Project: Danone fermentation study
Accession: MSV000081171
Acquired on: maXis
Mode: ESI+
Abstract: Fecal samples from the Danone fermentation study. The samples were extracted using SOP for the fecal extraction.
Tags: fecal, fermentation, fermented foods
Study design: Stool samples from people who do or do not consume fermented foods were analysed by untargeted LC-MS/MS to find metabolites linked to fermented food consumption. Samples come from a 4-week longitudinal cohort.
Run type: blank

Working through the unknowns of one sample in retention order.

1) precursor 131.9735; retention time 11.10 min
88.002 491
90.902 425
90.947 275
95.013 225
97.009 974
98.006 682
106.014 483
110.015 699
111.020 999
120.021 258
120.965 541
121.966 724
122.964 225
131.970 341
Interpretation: Reads as inorganic or metal-containing ion. This scan alone may not settle the call. Estimated probability 0.72.

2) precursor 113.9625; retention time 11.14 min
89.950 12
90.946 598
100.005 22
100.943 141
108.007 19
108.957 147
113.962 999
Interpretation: Reads as inorganic or metal-containing ion. Estimated probability 0.80.

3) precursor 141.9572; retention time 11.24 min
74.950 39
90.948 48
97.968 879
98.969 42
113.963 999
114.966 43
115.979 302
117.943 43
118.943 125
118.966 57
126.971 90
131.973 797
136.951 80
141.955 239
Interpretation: Reads as inorganic or metal-containing ion. Estimated probability 0.80.

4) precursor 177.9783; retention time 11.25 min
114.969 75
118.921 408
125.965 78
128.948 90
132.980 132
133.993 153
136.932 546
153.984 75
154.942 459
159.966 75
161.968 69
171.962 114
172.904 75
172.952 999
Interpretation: Reads as inorganic or metal-containing ion. Estimated probability 0.80.

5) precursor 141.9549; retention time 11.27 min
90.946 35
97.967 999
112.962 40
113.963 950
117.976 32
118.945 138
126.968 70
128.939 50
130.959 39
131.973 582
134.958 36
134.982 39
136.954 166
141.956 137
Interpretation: Reads as inorganic or metal-containing ion. Estimated probability 0.80.

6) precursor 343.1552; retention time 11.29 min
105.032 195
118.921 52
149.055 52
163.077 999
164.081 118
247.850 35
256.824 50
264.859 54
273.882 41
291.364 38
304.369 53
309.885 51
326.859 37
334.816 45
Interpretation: Ion formula probably C20H23O5+.

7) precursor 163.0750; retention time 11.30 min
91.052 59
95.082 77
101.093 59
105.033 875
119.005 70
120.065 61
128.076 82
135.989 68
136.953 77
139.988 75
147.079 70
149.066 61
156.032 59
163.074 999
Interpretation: Likely formula C10H10O2 ([M+H]+, ion C10H11O2+). Estimated probability 0.75.
Chance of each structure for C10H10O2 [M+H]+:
- 16% 6-(furan-2-yl)hex-5-yn-2-one, CC(=O)CCC#Cc1ccco1
- 14% Benzoylacetone, CC(=O)CC(=O)c1ccccc1
- 12% Allyl benzoate, C=CCOC(=O)c1ccccc1
- 58% none of these
Fragment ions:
- 105.033 C7H5O+ loss of C3H6O
- 163.074 precursor

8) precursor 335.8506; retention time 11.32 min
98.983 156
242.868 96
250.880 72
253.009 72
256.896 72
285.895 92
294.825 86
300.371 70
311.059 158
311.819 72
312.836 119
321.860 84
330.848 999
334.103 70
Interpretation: Reads as inorganic or metal-containing ion. Estimated probability 0.65.

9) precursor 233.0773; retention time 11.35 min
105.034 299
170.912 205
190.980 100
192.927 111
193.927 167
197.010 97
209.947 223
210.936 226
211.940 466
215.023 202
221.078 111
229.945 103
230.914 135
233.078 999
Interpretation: Ion formula probably C11H14NaO4+. Another ion of the same compound would help confirm this. Much of the strong signal is not assigned to this ion.

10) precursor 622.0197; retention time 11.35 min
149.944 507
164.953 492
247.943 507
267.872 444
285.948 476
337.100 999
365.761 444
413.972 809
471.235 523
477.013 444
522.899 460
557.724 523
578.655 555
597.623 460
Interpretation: Reads as inorganic or metal-containing ion. Estimated probability 0.65.

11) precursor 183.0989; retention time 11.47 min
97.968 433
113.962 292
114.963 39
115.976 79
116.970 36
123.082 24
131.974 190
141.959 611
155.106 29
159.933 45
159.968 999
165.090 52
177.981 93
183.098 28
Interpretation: Reads as inorganic or metal-containing ion. Estimated probability 0.80.

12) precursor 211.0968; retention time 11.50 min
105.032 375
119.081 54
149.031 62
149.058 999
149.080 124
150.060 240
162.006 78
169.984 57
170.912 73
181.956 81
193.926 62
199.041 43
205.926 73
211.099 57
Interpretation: Ion formula C11H15O4+; adduct and structure open. This scan alone may not settle the call. Much of the strong signal is not assigned to this ion.

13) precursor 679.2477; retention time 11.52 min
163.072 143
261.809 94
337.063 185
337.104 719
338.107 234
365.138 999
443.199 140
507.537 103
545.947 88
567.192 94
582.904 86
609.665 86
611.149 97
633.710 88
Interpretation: Ion formula probably C35H35N8O5S+. This scan alone may not settle the call. Estimated probability 0.74.
Chance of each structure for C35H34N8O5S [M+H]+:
- 19% [C-]#[N+]C(=Cc1cc2c(s1)-c1ccc(N(C)CCOC(=O)NCc3ccc(COc4nc(N)nc5nc[nH]c45)cc3)cc1C2(C)C)C(=O)OC
- 7% COC(=O)C(C#N)=Cc1cc2c(s1)-c1ccc(N(C)CCOC(=O)NCc3ccc(COc4nc(N)nc5nc[nH]c45)cc3)cc1C2(C)C
- 74% none of these

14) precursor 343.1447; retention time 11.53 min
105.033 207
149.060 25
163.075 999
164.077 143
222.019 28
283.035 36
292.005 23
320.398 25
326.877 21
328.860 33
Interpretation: Ranked ion formulas (unconfirmed): C22H19N2O2+ (score 0.17, explains 37%).

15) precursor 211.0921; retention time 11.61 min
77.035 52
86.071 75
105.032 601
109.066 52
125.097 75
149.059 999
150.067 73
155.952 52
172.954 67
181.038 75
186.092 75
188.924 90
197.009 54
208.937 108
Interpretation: Small ions: 125.097 C8H13O+, 86.071 C3H8N3+.

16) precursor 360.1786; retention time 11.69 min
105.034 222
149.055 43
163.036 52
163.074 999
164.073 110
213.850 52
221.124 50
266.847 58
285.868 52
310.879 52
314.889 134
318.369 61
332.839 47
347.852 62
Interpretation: Ion formula probably C20H26NO5+. This scan alone may not settle the call. Estimated probability 0.89.
Fragment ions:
- 105.034 C7H5O+
- 163.074 C10H11O2+

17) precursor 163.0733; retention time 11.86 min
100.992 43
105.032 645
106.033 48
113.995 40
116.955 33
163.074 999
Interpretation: Unknown.

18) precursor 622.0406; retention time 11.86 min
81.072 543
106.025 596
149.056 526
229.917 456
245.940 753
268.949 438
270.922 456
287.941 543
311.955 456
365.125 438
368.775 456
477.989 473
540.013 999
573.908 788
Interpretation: Reads as inorganic or metal-containing ion. Estimated probability 0.65.

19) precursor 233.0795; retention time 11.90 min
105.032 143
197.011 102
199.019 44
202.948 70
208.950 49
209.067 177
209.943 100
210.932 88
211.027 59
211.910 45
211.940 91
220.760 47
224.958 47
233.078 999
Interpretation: Ion formula probably C11H14NaO4+. This scan alone may not settle the call.

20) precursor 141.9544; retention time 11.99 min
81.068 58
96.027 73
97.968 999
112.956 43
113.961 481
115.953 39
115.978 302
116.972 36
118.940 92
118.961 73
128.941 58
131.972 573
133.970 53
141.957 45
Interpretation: Reads as inorganic or metal-containing ion. Estimated probability 0.80.

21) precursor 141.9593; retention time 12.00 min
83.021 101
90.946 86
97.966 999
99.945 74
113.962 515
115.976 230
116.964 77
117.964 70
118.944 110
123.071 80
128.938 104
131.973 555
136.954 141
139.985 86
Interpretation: Reads as inorganic or metal-containing ion. Estimated probability 0.80.

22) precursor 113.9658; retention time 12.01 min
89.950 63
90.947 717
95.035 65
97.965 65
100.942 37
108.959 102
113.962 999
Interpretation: Probably not a sample metabolite as such: iron adduct ion, FeC2H4NO+. Estimated probability 0.96.

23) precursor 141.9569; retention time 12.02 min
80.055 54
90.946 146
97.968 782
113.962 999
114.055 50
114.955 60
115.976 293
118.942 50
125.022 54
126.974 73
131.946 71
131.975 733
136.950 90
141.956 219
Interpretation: Reads as inorganic or metal-containing ion. Estimated probability 0.80.

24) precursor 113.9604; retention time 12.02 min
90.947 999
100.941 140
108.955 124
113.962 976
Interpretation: Reads as inorganic or metal-containing ion. This scan alone may not settle the call. Estimated probability 0.68.

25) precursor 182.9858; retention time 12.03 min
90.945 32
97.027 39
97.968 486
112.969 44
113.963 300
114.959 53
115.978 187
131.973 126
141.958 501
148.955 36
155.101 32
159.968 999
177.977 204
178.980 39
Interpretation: Reads as inorganic or metal-containing ion. Estimated probability 0.80.

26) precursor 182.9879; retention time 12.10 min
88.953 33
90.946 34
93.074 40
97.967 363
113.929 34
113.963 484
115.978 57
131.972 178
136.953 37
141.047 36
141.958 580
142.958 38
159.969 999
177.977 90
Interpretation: Reads as inorganic or metal-containing ion. Estimated probability 0.80.

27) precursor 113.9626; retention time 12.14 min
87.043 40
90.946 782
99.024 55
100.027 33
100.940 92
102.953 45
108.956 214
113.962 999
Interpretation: Reads as inorganic or metal-containing ion. Estimated probability 0.80.

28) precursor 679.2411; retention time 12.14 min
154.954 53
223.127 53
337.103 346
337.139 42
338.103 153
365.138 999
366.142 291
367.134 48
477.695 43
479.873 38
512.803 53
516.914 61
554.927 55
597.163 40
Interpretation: Ion formula probably C35H35N8O5S+. This scan alone may not settle the call. Estimated probability 0.72.
Chance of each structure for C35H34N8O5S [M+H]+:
- 19% [C-]#[N+]C(=Cc1cc2c(s1)-c1ccc(N(C)CCOC(=O)NCc3ccc(COc4nc(N)nc5nc[nH]c45)cc3)cc1C2(C)C)C(=O)OC
- 7% COC(=O)C(C#N)=Cc1cc2c(s1)-c1ccc(N(C)CCOC(=O)NCc3ccc(COc4nc(N)nc5nc[nH]c45)cc3)cc1C2(C)C
- 74% none of these

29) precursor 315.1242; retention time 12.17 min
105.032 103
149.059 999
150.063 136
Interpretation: [M+H]+ of C18H18O5; probably Diethylene glycol dibenzoate, O=C(OCCOCCOC(=O)c1ccccc1)c1ccccc1 or a near isomer. Estimated probability 0.89.
Chance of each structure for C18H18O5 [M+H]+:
- 42% Diethylene glycol dibenzoate, O=C(OCCOCCOC(=O)c1ccccc1)c1ccccc1
- 58% none of these
Fragment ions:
- 149.059 C9H9O2+
